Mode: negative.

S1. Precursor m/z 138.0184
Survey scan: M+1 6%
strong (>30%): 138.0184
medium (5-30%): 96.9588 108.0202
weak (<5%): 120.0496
Reads as inorganic or metal-containing ion. A better scan would help confirm this. RT 1822 s. CE 21.5.

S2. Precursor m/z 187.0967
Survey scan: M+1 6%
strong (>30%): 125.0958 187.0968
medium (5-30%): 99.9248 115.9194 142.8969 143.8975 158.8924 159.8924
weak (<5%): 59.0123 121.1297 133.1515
Reads as inorganic or metal-containing ion. A better scan would help confirm this. RT 1822 s. CE 21.5.

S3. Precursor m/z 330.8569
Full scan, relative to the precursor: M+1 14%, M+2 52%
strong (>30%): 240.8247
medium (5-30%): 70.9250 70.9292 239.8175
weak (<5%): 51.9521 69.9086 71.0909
Reads as inorganic or metal-containing ion. A better scan would help confirm this. RT 1823 s. CE 21.5.

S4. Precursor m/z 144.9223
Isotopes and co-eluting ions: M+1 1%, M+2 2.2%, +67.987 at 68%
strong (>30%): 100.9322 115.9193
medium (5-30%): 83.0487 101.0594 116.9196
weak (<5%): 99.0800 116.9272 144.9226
Reads as inorganic or metal-containing ion. RT 1823 s. CE 21.5.

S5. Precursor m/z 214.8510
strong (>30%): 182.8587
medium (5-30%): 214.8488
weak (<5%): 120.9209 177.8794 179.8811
Reads as inorganic or metal-containing ion. A better scan would help confirm this. The spectrum may be mixed. RT 1823 s. CE 21.5.

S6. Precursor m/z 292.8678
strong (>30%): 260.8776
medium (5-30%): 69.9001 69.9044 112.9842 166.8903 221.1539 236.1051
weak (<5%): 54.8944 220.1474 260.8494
Reads as inorganic or metal-containing ion. RT 1823 s. CE 21.5.

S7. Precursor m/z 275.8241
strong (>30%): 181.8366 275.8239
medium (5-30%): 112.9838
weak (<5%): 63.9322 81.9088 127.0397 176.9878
Reads as inorganic or metal-containing ion. RT 1823 s. CE 21.5.

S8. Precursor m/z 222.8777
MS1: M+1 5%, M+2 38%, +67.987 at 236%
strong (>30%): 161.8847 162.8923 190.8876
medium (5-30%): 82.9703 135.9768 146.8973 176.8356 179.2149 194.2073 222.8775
Reads as inorganic or metal-containing ion. RT 1824 s. CE 21.5.

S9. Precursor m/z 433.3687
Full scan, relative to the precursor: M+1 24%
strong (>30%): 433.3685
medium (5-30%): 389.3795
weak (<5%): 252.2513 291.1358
Ion formula probably C28H49O3-. RT 1824 s. CE 21.5.
Peak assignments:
- m/z 389.3795 C27H49O-
- m/z 433.3685 C28H49O3- (precursor)

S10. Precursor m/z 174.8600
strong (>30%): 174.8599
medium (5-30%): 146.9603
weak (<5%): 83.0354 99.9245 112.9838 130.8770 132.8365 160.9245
Reads as inorganic or metal-containing ion. RT 1824 s. CE 21.5.

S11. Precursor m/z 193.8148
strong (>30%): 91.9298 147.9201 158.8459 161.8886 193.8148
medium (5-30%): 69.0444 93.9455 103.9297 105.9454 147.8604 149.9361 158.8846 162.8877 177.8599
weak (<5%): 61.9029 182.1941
Reads as inorganic or metal-containing ion. The spectrum may be mixed. RT 1824 s. CE 21.5.

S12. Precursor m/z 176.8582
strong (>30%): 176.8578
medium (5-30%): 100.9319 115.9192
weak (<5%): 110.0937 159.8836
Reads as inorganic or metal-containing ion. A better scan would help confirm this. RT 1824 s. CE 21.5.

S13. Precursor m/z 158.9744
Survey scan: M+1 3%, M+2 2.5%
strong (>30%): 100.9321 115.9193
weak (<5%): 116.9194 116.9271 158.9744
Reads as inorganic or metal-containing ion. RT 1824 s. CE 21.5.

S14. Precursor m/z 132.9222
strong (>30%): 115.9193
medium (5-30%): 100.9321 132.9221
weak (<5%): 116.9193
Reads as inorganic or metal-containing ion. A better scan would help confirm this. RT 1824 s. CE 21.5.

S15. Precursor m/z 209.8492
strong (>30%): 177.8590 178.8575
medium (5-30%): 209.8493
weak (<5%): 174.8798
Reads as inorganic or metal-containing ion. RT 1825 s. CE 21.5.

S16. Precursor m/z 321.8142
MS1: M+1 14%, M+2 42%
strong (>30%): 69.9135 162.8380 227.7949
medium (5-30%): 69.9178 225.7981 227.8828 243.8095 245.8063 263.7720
Reads as inorganic or metal-containing ion. RT 1825 s. CE 21.5.

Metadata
Organism: Solanum lycopersicum
Mass spectrometer: Thermo Q Exactive Plus Orbitrap
Run details: method: C30 reversed phase, negative mode; material: roots; treatment: hypoxia (48 h waterlogging); strain: Moneymaker; extract: isopropanol/chloroform/methanol lipid extraction; chromatography: Reversed phase; Thermo Accucore C30 (150 x 2.1mm,2.6um)
Project: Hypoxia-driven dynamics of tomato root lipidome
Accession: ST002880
